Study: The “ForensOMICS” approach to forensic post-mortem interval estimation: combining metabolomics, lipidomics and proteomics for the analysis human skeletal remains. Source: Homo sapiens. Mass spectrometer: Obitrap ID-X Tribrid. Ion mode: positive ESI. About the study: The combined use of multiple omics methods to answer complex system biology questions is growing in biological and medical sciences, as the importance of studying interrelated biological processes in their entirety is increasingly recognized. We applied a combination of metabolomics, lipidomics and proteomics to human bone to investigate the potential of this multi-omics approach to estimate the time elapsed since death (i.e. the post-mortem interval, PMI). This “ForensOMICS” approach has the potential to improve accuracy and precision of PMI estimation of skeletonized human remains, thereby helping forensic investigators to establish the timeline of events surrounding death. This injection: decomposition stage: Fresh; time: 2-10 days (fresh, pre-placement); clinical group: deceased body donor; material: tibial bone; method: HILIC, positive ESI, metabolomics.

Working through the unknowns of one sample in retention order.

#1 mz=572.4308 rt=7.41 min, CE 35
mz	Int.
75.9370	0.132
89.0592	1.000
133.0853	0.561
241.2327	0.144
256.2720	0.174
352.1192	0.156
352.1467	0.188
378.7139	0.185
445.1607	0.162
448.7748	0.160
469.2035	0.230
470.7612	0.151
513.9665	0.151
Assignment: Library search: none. Formula: undetermined. The spectrum may be mixed.

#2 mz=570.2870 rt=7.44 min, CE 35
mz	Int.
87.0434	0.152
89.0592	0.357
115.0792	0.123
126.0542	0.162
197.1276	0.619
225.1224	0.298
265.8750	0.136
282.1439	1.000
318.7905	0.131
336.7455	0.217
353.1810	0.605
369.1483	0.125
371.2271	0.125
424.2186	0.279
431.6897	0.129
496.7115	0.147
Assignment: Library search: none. Formula: undetermined. The spectrum may be mixed.

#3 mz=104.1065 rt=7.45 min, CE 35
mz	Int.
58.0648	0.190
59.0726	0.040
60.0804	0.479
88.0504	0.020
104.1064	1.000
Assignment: Tentatively Choline, C[N+](C)(C)CCO (C5H14NO, [M]+). Likely class: Organonitrogen compounds. (p = 0.58).
Annotated peaks: 58.0648 C3H8N+; 60.0804 C3H10N+; 104.1064 C5H14NO+ precursor
Structure candidates for C5H14NO [M]+, most likely first: 0.58 Choline, C[N+](C)(C)CCO; 0.42 something else

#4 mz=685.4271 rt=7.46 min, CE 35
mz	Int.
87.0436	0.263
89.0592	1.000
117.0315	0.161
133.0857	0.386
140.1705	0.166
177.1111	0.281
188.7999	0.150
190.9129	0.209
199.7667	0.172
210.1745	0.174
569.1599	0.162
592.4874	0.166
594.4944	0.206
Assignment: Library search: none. Formula: undetermined. The spectrum may be mixed.

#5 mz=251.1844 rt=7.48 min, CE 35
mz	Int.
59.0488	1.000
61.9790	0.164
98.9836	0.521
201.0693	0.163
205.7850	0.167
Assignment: Best ion formula, uncertain: C12H27O5+. A better scan would help confirm this. Much of the strong signal is not assigned to this ion.

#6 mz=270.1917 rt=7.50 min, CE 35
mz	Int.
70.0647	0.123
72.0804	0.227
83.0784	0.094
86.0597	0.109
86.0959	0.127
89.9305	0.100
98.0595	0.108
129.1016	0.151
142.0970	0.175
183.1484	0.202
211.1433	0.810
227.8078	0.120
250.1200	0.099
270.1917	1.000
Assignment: Best ion formula, uncertain: C12H24N5O2+. (p = 0.51).
Annotated peaks: 70.0647 C4H8N+; 72.0804 C4H10N+; 86.0597 C4H8NO+; 86.0959 C5H12N+; 98.0595 C5H8NO+; 129.1016 C6H13N2O+; 142.0970 C6H12N3O+; 183.1484 C10H19N2O+; 211.1433 C11H19N2O2+; 270.1917 C12H24N5O2+ precursor
Structure candidates for C12H23N5O2 [M+H]+, most likely first: 0.44 cyclo(L-Leu-Arg), CC(C)CC1NC(=O)C(CCCNC(=N)N)NC1=O; 0.56 something else

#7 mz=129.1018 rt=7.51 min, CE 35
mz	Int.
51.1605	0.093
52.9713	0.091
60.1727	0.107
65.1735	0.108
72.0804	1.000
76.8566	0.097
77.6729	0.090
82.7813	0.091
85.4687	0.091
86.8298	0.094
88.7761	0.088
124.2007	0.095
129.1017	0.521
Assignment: C6H13N2O+; most likely C6H12N2O as [M+H]+. No structure assigned. Likely class: Carboxylic acids and derivatives. A better scan would help confirm this. (p = 0.92).
Annotated peaks: 72.0804 C4H10N+; 129.1017 C6H13N2O+ precursor
Structure candidates for C6H12N2O [M+H]+, most likely first: 0.29 2-amino-1-pyrrolidin-1-ylethanone, NCC(=O)N1CCCC1; 0.71 something else

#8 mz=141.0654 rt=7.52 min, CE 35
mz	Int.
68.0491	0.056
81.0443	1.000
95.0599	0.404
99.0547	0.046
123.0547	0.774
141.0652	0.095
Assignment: Tentatively imidazole propionate, O=C(O)CCc1c[nH]cn1 (C6H8N2O2, [M+H]+). Likely class: Azoles. (p = 0.53).
Annotated peaks: 68.0491 C4H6N+; 81.0443 C4H5N2+; 95.0599 C5H7N2+; 99.0547 C4H7N2O+; 123.0547 C6H7N2O+; 141.0652 C6H9N2O2+ precursor
Structure candidates for C6H8N2O2 [M+H]+, most likely first: 0.53 imidazole propionate, O=C(O)CCc1c[nH]cn1; 0.05 2-(1,2-dihydropyrazin-2-yl)acetic acid, O=C(O)CC1C=NC=CN1; 0.42 something else

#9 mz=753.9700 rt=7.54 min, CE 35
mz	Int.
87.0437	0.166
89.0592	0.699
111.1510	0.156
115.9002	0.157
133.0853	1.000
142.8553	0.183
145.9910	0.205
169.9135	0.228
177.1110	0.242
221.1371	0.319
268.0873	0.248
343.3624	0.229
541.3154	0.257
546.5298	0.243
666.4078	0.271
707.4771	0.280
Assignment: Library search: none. Formula: undetermined. The spectrum may be mixed.

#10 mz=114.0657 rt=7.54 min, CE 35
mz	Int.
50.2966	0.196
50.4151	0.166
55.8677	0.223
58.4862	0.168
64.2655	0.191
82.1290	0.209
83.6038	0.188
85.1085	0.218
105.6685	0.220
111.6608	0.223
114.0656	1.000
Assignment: Composition C4H8N3O+; not identified further. A better scan would help confirm this. Much of the strong signal is not assigned to this ion.

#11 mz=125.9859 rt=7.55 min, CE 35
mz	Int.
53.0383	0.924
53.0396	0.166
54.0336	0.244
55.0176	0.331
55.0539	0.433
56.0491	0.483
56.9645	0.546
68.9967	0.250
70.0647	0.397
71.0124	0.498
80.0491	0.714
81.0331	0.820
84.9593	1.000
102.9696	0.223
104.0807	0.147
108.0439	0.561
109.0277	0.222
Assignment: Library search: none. Formula: undetermined. The spectrum may be mixed.

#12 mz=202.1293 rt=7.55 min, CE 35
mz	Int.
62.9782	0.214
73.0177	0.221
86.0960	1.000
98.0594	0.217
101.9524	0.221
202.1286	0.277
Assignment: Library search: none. Formula: undetermined. The spectrum may be mixed.

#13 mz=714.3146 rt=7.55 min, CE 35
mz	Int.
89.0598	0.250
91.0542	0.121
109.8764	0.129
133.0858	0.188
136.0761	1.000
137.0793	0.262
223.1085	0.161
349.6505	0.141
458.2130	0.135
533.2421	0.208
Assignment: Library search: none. Formula: undetermined.

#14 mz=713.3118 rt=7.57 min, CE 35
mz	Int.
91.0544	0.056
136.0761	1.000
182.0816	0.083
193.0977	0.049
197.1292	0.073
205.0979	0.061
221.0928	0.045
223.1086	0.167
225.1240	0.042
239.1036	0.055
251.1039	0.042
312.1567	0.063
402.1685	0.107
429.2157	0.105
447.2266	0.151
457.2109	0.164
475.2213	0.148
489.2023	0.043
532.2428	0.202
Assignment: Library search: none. Formula candidates: C42H47ClFN2O5+, score 0.33; C41H47FN2O6P+, score 0.33; C37H44F3N4O7+, score 0.33.

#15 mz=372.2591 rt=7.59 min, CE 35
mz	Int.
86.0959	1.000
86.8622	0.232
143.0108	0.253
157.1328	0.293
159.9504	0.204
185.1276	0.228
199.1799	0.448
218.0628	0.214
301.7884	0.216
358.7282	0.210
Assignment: Best ion formula, uncertain: C17H34N5O4+. (p = 0.63).
Annotated peaks: 86.0959 C5H12N+; 157.1328 C8H17N2O+; 185.1276 C9H17N2O2+; 199.1799 C11H23N2O+
Structure candidates for C17H33N5O4 [M+H]+, most likely first: 0.14 CCC(C)C(N)C(=O)NC(CC(C)C)C(=O)NC(C)C(=O)NCC(N)=O (in silico); 0.86 something else

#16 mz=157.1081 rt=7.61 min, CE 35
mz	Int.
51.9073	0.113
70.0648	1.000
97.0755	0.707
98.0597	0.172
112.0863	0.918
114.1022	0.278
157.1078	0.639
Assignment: Composition C6H13N4O+; not identified further. Likely class: Carboxylic acids and derivatives. (p = 1.00).
Annotated peaks: 70.0648 C4H8N+; 97.0755 C5H9N2+; 98.0597 C5H8NO+; 112.0863 C5H10N3+; 114.1022 C5H12N3+; 157.1078 C6H13N4O+ precursor
Structure candidates, most likely first: 0.30 Arginine, NC(N)=NCCCC(N)C(=O)O as [M+H-H2O]+; 0.07 1-carbamimidoylpyrrolidine-2-carboxamide, N=C(N)N1CCCC1C(N)=O as [M+H]+; 0.06 3-amino-2-oxopiperidine-1-carboximidamide, N=C(N)N1CCCC(N)C1=O as [M+H]+; 0.05 2-amino-4-(3-aminopropyl)-1,4-dihydroimidazol-5-one, NCCCC1N=C(N)NC1=O as [M+H]+; 0.52 something else

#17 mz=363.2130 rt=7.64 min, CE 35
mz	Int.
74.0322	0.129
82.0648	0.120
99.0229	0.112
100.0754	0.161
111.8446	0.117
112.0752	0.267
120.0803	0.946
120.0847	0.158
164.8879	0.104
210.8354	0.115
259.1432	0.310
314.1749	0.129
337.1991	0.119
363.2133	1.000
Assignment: C17H27N6O3+; most likely C17H26N6O3 as [M+H]+. No structure assigned. A better scan would help confirm this. (p = 0.89).
Annotated peaks: 82.0648 C5H8N+; 100.0754 C5H10NO+; 112.0752 C6H10NO+; 120.0803 C8H10N+; 259.1432 C15H19N2O2+; 363.2133 C17H27N6O3+ precursor
Structure candidates for C17H26N6O3 [M+H]+, most likely first: 0.16 NC(=O)C(Cc1ccccc1)NC(=O)CNC(=O)CCCCN=C(N)N (in silico); 0.84 something else

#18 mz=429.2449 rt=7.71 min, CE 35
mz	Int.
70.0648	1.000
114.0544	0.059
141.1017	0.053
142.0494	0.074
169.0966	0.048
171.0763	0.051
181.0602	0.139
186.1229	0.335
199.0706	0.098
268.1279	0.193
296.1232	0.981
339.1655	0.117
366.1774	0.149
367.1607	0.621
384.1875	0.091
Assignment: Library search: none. Formula: undetermined.

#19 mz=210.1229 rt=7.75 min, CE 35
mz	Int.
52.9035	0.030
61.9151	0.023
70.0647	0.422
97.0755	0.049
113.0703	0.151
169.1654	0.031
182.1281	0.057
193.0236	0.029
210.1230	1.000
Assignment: C10H16N3O2+; most likely C10H15N3O2 as [M+H]+. No structure assigned. (p = 0.87).
Annotated peaks: 70.0647 C4H8N+; 97.0755 C5H9N2+; 113.0703 C5H9N2O+; 182.1281 C9H16N3O+; 210.1230 C10H16N3O2+ precursor

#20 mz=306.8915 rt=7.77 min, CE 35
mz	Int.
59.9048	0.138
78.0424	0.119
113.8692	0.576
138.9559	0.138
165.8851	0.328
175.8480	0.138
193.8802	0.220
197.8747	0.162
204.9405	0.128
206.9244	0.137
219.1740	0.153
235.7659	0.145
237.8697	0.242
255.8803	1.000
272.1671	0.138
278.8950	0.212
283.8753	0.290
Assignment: Likely inorganic or metal-containing ion. (p = 0.80)

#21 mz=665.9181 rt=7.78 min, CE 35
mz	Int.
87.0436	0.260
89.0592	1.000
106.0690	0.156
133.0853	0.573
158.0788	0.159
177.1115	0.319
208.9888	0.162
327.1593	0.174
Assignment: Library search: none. Formula: undetermined. The spectrum may be mixed.

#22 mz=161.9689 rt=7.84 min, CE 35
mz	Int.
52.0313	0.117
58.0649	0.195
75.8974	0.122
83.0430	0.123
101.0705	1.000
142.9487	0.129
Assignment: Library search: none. Formula: undetermined.
